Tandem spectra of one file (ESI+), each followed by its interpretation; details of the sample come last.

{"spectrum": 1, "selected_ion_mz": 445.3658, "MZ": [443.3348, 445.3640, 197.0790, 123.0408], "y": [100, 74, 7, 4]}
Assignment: Tentative composition C27H50NaO3+. This ion alone may not settle the call. RT 9.4 min.

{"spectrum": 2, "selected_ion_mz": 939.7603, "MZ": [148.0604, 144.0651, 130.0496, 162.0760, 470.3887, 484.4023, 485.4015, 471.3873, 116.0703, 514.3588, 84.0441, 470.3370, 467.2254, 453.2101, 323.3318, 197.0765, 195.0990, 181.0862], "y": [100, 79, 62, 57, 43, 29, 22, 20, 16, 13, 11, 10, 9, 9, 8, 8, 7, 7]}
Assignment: Ion C54H103N2O10+, likely [2M+H]+ of C27H51NO5; structure open. This ion alone may not settle the call. Estimated probability 0.81. RT 9.4 min.

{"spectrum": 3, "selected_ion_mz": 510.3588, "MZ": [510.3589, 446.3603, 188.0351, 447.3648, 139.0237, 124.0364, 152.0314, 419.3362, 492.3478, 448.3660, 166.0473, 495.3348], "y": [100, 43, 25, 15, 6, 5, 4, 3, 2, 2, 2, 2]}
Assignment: Ion C27H53NNaO4S+, likely [M+Na]+ of C27H53NO4S; structure open. This ion alone may not settle the call. Estimated probability 0.90. RT 9.5 min.

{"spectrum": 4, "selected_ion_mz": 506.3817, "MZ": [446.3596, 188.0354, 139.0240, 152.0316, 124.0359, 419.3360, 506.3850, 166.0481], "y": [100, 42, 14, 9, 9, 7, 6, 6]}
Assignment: Tentatively 2-(nonanoylamino)nonadecanedioic acid, CCCCCCCCC(=O)NC(CCCCCCCCCCCCCCCCC(=O)O)C(=O)O or a related isomer (C28H53NO5, [M+Na]+). Estimated probability 0.50. RT 9.5 min.
Structure candidates for C28H53NO5 [M+Na]+, most likely first: 2-(nonanoylamino)nonadecanedioic acid, CCCCCCCCC(=O)NC(CCCCCCCCCCCCCCCCC(=O)O)C(=O)O: 0.05; 2-(docosanoylamino)hexanedioic acid, CCCCCCCCCCCCCCCCCCCCCC(=O)NC(CCCC(=O)O)C(=O)O (in silico): 0.04; 2-(tricosanoylamino)pentanedioic acid, CCCCCCCCCCCCCCCCCCCCCCC(=O)NC(CCC(=O)O)C(=O)O (in silico): 0.03; none of these: 0.88

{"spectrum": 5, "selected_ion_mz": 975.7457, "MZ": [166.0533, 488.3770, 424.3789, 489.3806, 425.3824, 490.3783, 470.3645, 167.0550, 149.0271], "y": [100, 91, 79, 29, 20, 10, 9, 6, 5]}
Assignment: Ion C54H107N2O8S2+, likely [2M+H]+ of C27H53NO4S; structure open. Likely class: Carboxylic acids and derivatives. This ion alone may not settle the call. Estimated probability 0.80. RT 9.5 min.

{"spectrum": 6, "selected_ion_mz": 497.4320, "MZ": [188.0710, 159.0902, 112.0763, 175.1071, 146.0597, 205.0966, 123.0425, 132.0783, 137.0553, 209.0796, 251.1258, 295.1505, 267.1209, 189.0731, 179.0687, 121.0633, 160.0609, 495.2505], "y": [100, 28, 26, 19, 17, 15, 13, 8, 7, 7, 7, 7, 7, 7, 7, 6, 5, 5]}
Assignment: Tentative composition C29H57N2O4+. This scan alone may not settle the call. RT 9.5 min.

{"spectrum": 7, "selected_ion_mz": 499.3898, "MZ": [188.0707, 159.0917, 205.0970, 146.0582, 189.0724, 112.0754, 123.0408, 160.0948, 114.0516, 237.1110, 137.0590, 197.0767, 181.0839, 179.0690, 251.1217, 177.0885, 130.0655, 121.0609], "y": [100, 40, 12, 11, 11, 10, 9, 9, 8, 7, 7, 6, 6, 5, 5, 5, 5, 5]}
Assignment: Tentatively 2-(icosanoylamino)-3-(1H-indol-3-yl)propanoic acid, CCCCCCCCCCCCCCCCCCCC(=O)NC(Cc1c[nH]c2ccccc12)C(=O)O or a related isomer (C31H50N2O3, [M+H]+). The candidate was generated in silico. Likely class: Carboxylic acids and derivatives. Estimated probability 0.65. RT 9.6 min.
Structure candidates for C31H50N2O3 [M+H]+, most likely first: 2-(icosanoylamino)-3-(1H-indol-3-yl)propanoic acid, CCCCCCCCCCCCCCCCCCCC(=O)NC(Cc1c[nH]c2ccccc12)C(=O)O (in silico): 0.65; none of these: 0.35

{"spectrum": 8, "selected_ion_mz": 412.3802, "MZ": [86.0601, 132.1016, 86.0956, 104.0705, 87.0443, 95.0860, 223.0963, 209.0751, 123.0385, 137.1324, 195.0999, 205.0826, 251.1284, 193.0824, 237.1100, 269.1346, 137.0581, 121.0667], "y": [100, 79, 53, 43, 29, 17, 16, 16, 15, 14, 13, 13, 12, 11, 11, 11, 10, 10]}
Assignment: Ion C25H50NO3+, likely [M+H]+ of C25H49NO3; structure open. Likely class: Fatty Acyls. This scan alone may not settle the call. Estimated probability 0.90. RT 9.6 min.

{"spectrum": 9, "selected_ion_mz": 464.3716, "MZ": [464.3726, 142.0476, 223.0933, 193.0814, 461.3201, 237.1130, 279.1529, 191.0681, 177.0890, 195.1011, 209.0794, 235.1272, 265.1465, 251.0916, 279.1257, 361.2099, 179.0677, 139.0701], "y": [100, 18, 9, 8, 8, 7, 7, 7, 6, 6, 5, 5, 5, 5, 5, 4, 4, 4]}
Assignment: Composition C26H51NNaO4+; not identified further. This ion alone may not settle the call. RT 9.6 min.

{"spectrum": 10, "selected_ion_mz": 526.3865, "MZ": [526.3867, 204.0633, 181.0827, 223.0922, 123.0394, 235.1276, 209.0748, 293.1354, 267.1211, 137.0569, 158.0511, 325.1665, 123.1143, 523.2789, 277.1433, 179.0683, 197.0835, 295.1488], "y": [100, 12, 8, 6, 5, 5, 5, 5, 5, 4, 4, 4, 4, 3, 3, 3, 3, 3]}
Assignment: Composition C31H53NNaO4+; not identified further. This ion alone may not settle the call. RT 9.6 min.

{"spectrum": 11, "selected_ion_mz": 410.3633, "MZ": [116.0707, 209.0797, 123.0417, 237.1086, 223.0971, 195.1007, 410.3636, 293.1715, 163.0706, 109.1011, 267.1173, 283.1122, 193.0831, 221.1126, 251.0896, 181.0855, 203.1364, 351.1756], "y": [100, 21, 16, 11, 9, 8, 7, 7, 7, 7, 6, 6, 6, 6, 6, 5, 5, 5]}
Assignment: Ion C25H48NO3+, likely [M+H]+ of C25H47NO3; structure open. Estimated probability 0.78. RT 9.7 min.

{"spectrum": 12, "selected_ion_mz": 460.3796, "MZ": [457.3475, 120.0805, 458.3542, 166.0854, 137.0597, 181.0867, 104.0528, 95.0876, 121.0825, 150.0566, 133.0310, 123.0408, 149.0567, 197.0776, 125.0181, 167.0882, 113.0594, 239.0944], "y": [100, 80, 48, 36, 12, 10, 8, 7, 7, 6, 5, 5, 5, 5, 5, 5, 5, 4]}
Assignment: Small ions: 137.0597 C8H9O2+, 120.0805 C8H10N+. Often a marker: 120.0805 (phenylalanine immonium); isomers are possible. RT 9.8 min.

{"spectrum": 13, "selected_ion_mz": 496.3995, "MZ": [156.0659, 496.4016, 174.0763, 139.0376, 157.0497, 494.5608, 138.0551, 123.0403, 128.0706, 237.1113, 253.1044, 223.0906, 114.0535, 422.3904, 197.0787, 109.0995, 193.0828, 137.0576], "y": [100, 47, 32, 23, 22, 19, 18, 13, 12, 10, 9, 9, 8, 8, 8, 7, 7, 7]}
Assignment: Main product ions: 237.1113 C13H17O4+, 174.0763 C7H12NO4+, 157.0497 C7H9O4+, 156.0659 C7H10NO3+, 138.0551 C7H8NO2+, 128.0706 C6H10NO2+. Tentative composition C29H54NO5+. Estimated probability 0.66. RT 9.9 min.

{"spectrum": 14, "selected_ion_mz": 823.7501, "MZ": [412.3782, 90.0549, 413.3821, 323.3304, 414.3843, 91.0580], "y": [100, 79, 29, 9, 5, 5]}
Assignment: Assigned ions: 412.3782 C25H50NO3+, 323.3304 C22H43O+, 90.0549 C3H8NO2+. Tentative composition C50H99N2O6+. Estimated probability 0.54. RT 9.9 min.

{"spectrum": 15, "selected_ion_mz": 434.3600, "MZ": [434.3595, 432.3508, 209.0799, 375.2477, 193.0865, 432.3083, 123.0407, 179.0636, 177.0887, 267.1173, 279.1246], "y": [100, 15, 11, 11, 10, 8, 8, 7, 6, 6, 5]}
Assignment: Composition C25H49NNaO3+; not identified further. This ion alone may not settle the call. RT 9.9 min.

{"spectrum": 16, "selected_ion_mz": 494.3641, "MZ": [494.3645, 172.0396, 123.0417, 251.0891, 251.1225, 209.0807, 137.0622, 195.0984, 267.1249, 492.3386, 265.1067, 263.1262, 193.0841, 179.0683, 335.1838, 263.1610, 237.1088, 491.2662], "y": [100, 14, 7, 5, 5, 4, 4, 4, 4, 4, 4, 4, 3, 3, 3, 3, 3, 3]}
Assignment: Composition C27H53NNaO3S+; not identified further. This ion alone may not settle the call. RT 10.1 min.

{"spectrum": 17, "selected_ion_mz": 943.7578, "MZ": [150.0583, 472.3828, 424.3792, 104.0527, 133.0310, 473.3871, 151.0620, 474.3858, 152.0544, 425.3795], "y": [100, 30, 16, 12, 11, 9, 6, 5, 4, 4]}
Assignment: Ion C54H107N2O6S2+, likely [2M+H]+ of C27H53NO3S; structure open. Likely class: Carboxylic acids and derivatives. This ion alone may not settle the call. Estimated probability 0.86. RT 10.1 min.

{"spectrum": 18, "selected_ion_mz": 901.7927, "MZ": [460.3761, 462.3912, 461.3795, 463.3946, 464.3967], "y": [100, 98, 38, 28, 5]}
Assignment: Tentative composition C54H106N2NaO6+. This ion alone may not settle the call. Estimated probability 0.85. RT 10.2 min.

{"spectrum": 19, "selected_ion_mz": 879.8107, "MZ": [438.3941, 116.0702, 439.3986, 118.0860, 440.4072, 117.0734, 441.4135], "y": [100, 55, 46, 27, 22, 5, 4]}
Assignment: Assigned ions: 438.3941 C27H52NO3+, 118.0860 C5H12NO2+, 116.0702 C5H10NO2+. Tentative composition C54H107N2O6+. Likely class: Carboxylic acids and derivatives. Estimated probability 0.89. RT 10.2 min.
Structure candidates for C27H53NO3 [2M+H]+, most likely first: Val-C22:0, CCCCCCCCCCCCCCCCCCCCCC(=O)NC(C(=O)O)C(C)C (in silico): 0.17; none of these: 0.83

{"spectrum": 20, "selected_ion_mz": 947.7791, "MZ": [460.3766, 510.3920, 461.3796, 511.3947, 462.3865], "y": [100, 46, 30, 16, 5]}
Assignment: Tentative composition C53H108N2O9P+. Estimated probability 0.56. RT 10.3 min.

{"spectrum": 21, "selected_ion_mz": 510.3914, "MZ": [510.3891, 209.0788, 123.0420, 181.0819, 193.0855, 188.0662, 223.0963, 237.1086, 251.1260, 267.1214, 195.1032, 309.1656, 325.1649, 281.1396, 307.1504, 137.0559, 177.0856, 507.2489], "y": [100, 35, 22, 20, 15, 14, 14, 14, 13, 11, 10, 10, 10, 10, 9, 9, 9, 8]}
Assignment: Composition C31H53NNaO3+; not identified further. This ion alone may not settle the call. RT 10.3 min.

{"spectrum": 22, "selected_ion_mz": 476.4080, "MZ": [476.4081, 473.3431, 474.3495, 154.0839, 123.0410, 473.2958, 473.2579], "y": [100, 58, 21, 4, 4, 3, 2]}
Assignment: Composition C28H55NNaO3+; not identified further. This ion alone may not settle the call. RT 10.4 min.

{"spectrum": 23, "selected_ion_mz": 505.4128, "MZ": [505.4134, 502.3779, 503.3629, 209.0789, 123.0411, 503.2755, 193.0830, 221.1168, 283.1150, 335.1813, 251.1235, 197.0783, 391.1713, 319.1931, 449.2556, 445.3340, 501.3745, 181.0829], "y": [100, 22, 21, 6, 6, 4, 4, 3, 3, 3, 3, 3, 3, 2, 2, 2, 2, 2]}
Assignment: Composition C32H54N2NaO+; not identified further. This ion alone may not settle the call. RT 10.7 min.

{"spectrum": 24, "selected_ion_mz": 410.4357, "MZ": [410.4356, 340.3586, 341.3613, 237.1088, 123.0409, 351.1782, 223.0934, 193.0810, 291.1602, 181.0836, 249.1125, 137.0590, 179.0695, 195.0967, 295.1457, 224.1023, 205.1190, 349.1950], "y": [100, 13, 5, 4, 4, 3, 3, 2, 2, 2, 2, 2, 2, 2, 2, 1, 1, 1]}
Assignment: Tentative composition C27H56NO+. This scan alone may not settle the call. RT 11.3 min.

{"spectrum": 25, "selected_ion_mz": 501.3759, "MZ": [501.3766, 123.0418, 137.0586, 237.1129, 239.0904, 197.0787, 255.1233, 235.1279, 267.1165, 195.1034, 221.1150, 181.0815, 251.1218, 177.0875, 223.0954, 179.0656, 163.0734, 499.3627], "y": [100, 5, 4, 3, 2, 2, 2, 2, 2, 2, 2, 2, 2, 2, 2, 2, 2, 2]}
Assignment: Unknown. RT 12.1 min.

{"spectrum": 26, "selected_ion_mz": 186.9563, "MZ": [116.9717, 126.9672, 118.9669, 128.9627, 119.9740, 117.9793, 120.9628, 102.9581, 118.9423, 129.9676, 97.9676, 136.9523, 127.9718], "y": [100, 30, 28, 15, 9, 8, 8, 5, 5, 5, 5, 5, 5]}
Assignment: Reads as inorganic or metal-containing ion. Estimated probability 0.80. RT 12.5 min.

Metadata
MS platform: maXis
Preparation in this study: Fatty acids chemically coupled to amines; crude mixtures analysed by LC-MS/MS on a Bruker maXis Q-ToF in positive mode, Kinetex polar C18 column, water/acetonitrile with 0.1% formic acid gradient.
Study design: Crude synthetic mixtures of N-acyl amides, made with fatty acids of different chain lengths and unsaturation, were analysed by LC-MS/MS. The spectra serve as reference standards for reverse metabolomics searches of public datasets. There is no biological comparison.
Run type: standard
Material: synthetic N-acyl amide mixture from C22:0 fatty acid
Method: LC-MS/MS positive mode, maXis Q-ToF
Study: Synthetic mixtures of acyl amides
